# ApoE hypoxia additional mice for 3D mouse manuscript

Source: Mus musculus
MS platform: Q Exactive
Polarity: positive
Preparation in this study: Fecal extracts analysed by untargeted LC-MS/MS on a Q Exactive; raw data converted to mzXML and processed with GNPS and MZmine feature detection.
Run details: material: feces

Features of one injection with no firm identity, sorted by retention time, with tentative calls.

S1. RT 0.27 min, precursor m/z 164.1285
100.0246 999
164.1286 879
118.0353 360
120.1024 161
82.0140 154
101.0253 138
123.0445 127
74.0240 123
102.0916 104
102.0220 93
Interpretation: Ion formula probably C7H18NO3+. Some main peaks are unassigned, so the spectrum may be mixed.

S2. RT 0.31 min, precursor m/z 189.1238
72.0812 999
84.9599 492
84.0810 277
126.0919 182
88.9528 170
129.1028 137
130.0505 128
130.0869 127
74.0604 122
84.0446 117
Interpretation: Losses from the precursor: C3H9N to 130.0505, C2H4O2 to 129.1028. C8H17N2O3+; most likely C8H16N2O3 as [M+H]+. No structure assigned. Likely class: Carboxylic acids and derivatives. Confidence 0.87.
Possible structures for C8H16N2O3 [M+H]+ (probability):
Val-L-Ala, CC(NC(=O)C(N)C(C)C)C(=O)O: 0.08
Ala-Val, CC(N)C(=O)NC(C(=O)O)C(C)C: 0.04
something else: 0.88

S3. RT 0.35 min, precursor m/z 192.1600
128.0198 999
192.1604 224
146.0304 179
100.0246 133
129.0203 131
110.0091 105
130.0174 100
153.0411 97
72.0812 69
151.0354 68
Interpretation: Ion formula probably C9H22NO3+. Some main peaks are unassigned, so the spectrum may be mixed.

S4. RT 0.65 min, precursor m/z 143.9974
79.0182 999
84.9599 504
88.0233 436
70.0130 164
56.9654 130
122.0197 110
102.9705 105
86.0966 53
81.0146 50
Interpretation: Fragments with one fitting formula: 79.0182 C5H3O+.

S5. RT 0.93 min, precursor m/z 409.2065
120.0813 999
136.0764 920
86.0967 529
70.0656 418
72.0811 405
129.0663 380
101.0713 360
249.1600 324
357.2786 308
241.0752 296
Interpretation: Fragments with one fitting formula: 136.0764 C8H10NO+, 120.0813 C8H10N+, 86.0967 C5H12N+, 72.0811 C4H10N+, 70.0656 C4H8N+. Commonly read as 136.0764 (tyrosine immonium), 120.0813 (phenylalanine immonium), 86.0967 (leucine or isoleucine immonium), though other structures fit.

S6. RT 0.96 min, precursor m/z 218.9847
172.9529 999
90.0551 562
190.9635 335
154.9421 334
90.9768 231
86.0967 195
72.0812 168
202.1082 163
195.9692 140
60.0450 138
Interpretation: Likely inorganic or metal-containing ion. This scan alone may not settle the call. Confidence 0.78.

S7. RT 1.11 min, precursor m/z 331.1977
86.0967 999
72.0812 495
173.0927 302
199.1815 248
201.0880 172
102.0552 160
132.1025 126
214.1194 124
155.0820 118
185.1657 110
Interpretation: C14H27N4O5+; most likely C14H26N4O5 as [M+H]+. No structure assigned. Confidence 0.72.

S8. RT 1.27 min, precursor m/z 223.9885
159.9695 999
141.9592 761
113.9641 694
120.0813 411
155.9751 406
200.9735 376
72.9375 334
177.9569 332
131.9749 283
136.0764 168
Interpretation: Likely inorganic or metal-containing ion. Confidence 0.80.

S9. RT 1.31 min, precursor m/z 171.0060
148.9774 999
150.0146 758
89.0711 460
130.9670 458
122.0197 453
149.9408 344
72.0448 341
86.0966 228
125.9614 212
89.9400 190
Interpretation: Likely inorganic or metal-containing ion. Confidence 0.80.

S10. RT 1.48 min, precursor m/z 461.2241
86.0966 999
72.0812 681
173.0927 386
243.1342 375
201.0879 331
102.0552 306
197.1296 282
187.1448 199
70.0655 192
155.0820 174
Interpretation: C19H33N4O9+; most likely C19H32N4O9 as [M+H]+. No structure assigned. This scan alone may not settle the call. Confidence 0.87.

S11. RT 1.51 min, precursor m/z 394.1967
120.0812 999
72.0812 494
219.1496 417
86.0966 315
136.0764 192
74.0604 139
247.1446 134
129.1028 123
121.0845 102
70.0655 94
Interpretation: Tentatively Val-Phe-Glu, CC(C)C(N)C(=O)NC(Cc1ccccc1)C(=O)NC(CCC(=O)O)C(=O)O or a related isomer (C19H27N3O6, [M+H]+). Confidence 0.54.
Possible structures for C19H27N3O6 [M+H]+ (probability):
Val-Phe-Glu, CC(C)C(N)C(=O)NC(Cc1ccccc1)C(=O)NC(CCC(=O)O)C(=O)O: 0.54
something else: 0.46

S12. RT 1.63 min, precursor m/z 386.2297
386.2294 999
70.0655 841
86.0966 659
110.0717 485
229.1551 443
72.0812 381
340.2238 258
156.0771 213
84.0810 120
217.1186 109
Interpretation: Losses from the precursor: CH2O2 to 340.2238. C18H32N3O6+; most likely C18H31N3O6 as [M+H]+. No structure assigned. Confidence 0.85.

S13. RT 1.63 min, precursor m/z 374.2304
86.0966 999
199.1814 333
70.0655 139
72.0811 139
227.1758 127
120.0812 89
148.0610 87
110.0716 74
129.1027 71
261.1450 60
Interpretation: Tentatively Ile-Ile-Glu, CCC(C)C(N)C(=O)NC(C(=O)NC(CCC(=O)O)C(=O)O)C(C)CC or a related isomer (C17H31N3O6, [M+H]+). Confidence 0.51.
Possible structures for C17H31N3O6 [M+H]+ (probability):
Ile-Ile-Glu, CCC(C)C(N)C(=O)NC(C(=O)NC(CCC(=O)O)C(=O)O)C(C)CC: 0.16
Leu-Leu-Glu, CC(C)CC(N)C(=O)NC(CC(C)C)C(=O)NC(CCC(=O)O)C(=O)O: 0.10
Ile-Leu-Glu, CCC(C)C(N)C(=O)NC(CC(C)C)C(=O)NC(CCC(=O)O)C(=O)O: 0.07
Leu-Ile-Glu, CCC(C)C(NC(=O)C(N)CC(C)C)C(=O)NC(CCC(=O)O)C(=O)O: 0.05
something else: 0.62

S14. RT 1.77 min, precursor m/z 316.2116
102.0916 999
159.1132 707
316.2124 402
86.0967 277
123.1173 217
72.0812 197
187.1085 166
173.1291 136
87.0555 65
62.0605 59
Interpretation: C16H30NO5+; most likely C16H29NO5 as [M+H]+. No structure assigned. This scan alone may not settle the call. Confidence 0.81.
Possible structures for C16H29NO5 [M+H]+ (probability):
COC(=O)CCC(=O)OCCN1C(C)(C)CC(O)CC1(C)C: 0.09
CC1(C)CC(OC(=O)CCCC(=O)O)CC(C)(C)N1CCO (in silico): 0.03
something else: 0.88

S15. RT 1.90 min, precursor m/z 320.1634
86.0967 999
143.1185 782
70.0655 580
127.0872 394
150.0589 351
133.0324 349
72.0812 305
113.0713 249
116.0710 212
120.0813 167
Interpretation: Ion formula probably C16H22N3O4+. Confidence 0.72.
Possible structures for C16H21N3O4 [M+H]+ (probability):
Pro-Gly-Phe, O=C(CNC(=O)C1CCCN1)NC(Cc1ccccc1)C(=O)O: 0.13
Phe-Pro-Gly, NC(Cc1ccccc1)C(=O)N1CCCC1C(=O)NCC(=O)O: 0.08
Gly-Pro-Phe, NCC(=O)N1CCCC1C(=O)NC(Cc1ccccc1)C(=O)O: 0.06
something else: 0.73

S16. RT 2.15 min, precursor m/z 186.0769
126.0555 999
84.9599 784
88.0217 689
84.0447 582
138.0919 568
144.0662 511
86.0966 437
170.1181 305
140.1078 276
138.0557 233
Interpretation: Losses from the precursor: C2H2O to 144.0662, C2H4O2 to 126.0555. Ion formula probably C8H12NO4+. This scan alone may not settle the call. Confidence 0.87.

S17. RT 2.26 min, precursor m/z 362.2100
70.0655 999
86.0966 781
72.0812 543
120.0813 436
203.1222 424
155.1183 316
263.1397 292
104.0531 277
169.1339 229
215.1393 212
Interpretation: C19H28N3O4+; most likely C19H27N3O4 as [M+H]+. No structure assigned. Confidence 0.77.
Possible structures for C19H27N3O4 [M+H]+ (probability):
Pro-Phe-Val, CC(C)C(NC(=O)C(Cc1ccccc1)NC(=O)C1CCCN1)C(=O)O: 0.09
Phe-Pro-Val, CC(C)C(NC(=O)C1CCCN1C(=O)C(N)Cc1ccccc1)C(=O)O: 0.03
something else: 0.88

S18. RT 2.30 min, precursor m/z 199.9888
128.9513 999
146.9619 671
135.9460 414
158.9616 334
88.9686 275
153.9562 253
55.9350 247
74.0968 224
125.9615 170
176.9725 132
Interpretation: Likely inorganic or metal-containing ion. Confidence 0.80.

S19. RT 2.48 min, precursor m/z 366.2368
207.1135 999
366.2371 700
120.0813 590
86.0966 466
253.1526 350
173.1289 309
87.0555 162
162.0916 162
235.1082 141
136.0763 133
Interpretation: C17H33N3NaO4+; most likely C17H33N3O4 as [M+Na]+. No structure assigned. Confidence 0.76.

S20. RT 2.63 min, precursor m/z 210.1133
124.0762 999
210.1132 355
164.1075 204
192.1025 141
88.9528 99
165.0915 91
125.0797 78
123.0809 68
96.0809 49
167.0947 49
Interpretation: Losses from the precursor: H2O to 192.1025, CH2O2 to 164.1075. C11H16NO3+; most likely C11H15NO3 as [M+H]+. No structure assigned. Confidence 0.76.

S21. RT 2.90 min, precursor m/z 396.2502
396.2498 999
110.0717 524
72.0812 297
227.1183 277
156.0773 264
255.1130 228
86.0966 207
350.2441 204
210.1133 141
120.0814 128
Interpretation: Losses from the precursor: CH2O2 to 350.2441. Fragments with one fitting formula: 156.0773 C6H10N3O2+, 120.0814 C8H10N+, 110.0717 C5H8N3+, 86.0966 C5H12N+, 72.0812 C4H10N+. Commonly read as 120.0814 (phenylalanine immonium), 110.0717 (histidine immonium), 86.0966 (leucine or isoleucine immonium), though other structures fit. Tentative formulas, best first: C20H34N3O5+ (score 0.69, explains 71%). If right, neutral C20H33N3O5, [M+H]+.

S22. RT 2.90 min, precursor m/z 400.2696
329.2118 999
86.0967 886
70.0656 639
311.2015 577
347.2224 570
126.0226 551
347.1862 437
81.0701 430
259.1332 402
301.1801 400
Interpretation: Ion formula probably C21H38NO6+. Confidence 0.89.

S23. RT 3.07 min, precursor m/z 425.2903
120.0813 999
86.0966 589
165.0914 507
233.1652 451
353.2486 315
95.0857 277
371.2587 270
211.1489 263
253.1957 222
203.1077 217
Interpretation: Losses from the precursor: 3 H2O to 371.2587. Fragments with one fitting formula: 120.0813 C8H10N+, 95.0857 C7H11+, 86.0966 C5H12N+. Commonly read as 120.0813 (phenylalanine immonium), 86.0966 (leucine or isoleucine immonium), though other structures fit.

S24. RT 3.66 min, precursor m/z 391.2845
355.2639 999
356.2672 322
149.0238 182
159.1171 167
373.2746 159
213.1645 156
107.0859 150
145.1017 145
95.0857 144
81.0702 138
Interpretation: Losses from the precursor: H2O to 373.2746, 2 H2O to 355.2639. [M+H-H2O]+ of C24H40O5; probably cholic acid, CC(CCC(=O)O)C1CCC2C3C(O)CC4CC(O)CCC4(C)C3CC(O)C12C or a near isomer. Confidence 0.74.
Possible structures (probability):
cholic acid, CC(CCC(=O)O)C1CCC2C3C(O)CC4CC(O)CCC4(C)C3CC(O)C12C as [M+H-H2O]+: 0.35
CC(CCC(=O)O)C1CCC2C3CCC4CC(O)CCC4(C)C34OC4CC12C as [M+H]+: 0.04
3beta-Hydroxy-11-oxo-5beta-cholan-24-oic Acid, CC(CCC(=O)O)C1CCC2C3CCC4CC(O)CCC4(C)C3C(=O)CC12C as [M+H]+: 0.04
CC(CCC(=O)O)C1CCC2C3C(O)CC4CC(O)CCC4(C)C3C(O)CC12C as [M+H-H2O]+: 0.04
3alpha,12alpha,15alpha-Trihydroxy-5beta-cholan-24-oic Acid, CC(CCC(=O)O)C1CC(O)C2C3CCC4CC(O)CCC4(C)C3CC(O)C12C as [M+H-H2O]+: 0.04
something else: 0.49

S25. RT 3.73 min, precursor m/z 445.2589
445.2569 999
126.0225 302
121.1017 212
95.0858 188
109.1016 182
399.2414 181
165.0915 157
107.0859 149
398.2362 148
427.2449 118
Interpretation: Fragments with one fitting formula: 121.1017 C9H13+, 109.1016 C8H13+, 107.0859 C8H11+, 95.0858 C7H11+.

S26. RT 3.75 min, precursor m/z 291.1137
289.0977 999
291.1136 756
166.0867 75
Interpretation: Tentative formulas, best first: C18H15N2O2+ (score 0.88, explains 100%). If right, neutral C18H14N2O2, [M+H]+.

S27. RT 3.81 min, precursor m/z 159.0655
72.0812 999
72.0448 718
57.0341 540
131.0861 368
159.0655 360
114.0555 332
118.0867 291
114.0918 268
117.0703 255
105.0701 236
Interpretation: Fragments with one fitting formula: 114.0555 C5H8NO2+, 105.0701 C8H9+, 57.0341 C3H5O+.

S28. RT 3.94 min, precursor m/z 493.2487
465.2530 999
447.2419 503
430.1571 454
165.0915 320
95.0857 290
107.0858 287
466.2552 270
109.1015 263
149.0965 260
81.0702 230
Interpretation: Fragments with one fitting formula: 149.0965 C10H13O+, 109.1015 C8H13+, 107.0858 C8H11+, 95.0857 C7H11+, 81.0702 C6H9+.

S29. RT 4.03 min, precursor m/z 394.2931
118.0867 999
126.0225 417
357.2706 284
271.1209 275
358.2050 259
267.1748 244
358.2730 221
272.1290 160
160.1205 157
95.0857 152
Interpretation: Losses from the precursor: 2 H2O to 358.2730. Fragments with one fitting formula: 118.0867 C5H12NO2+, 95.0857 C7H11+.

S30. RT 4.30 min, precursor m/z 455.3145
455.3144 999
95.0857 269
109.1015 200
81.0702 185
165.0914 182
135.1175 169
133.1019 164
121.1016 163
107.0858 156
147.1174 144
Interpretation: Tentatively 13'-carboxy-alpha-tocotrienol, CC(=CCCC(C)=CCCC1(C)CCc2c(C)c(O)c(C)c(C)c2O1)CCC=C(C)C(=O)O or a related isomer (C29H42O4, [M+H]+). Confidence 0.51.
Possible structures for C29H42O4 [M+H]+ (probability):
13'-carboxy-alpha-tocotrienol, CC(=CCCC(C)=CCCC1(C)CCc2c(C)c(O)c(C)c(C)c2O1)CCC=C(C)C(=O)O: 0.36
CC(=CCCC1(C)CCc2cc(O)c(C)c(C)c2O1)CCC=C(C)CC(C)C=C(C)C(=O)O: 0.07
something else: 0.57

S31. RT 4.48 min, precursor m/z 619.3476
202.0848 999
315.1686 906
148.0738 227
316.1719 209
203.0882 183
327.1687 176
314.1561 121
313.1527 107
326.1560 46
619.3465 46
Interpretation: [M+Na]+ of C33H48N4O6, probably Stercobilinogen, CCC1C(=O)NC(Cc2[nH]c(Cc3[nH]c(CC4NC(=O)C(C)C4CC)c(C)c3CCC(=O)O)c(CCC(=O)O)c2C)C1C. Confidence 0.76.
Possible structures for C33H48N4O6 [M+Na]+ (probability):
Stercobilinogen, CCC1C(=O)NC(Cc2[nH]c(Cc3[nH]c(CC4NC(=O)C(C)C4CC)c(C)c3CCC(=O)O)c(CCC(=O)O)c2C)C1C: 0.76
something else: 0.24

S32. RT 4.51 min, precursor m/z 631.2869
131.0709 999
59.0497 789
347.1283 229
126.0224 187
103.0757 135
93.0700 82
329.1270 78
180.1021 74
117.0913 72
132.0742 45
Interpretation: Fragments with one fitting formula: 131.0709 C6H11O3+, 117.0913 C6H13O2+, 103.0757 C5H11O2+, 93.0700 C7H9+, 59.0497 C3H7O+. Tentative formulas, best first: C32H43N2O11+ (score 0.12, explains 87%).

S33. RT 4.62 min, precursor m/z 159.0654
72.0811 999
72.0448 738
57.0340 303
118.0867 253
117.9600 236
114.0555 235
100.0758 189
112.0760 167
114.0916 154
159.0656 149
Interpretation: Fragments with one fitting formula: 114.0555 C5H8NO2+, 57.0340 C3H5O+.

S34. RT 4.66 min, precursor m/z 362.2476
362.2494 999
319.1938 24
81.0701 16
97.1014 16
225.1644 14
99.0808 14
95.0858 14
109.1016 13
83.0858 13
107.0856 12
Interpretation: Fragments with one fitting formula: 109.1016 C8H13+, 99.0808 C6H11O+, 97.1014 C7H13+, 95.0858 C7H11+, 81.0701 C6H9+. Tentative formulas, best first: C25H32NO+ (score 0.38, explains 90%).
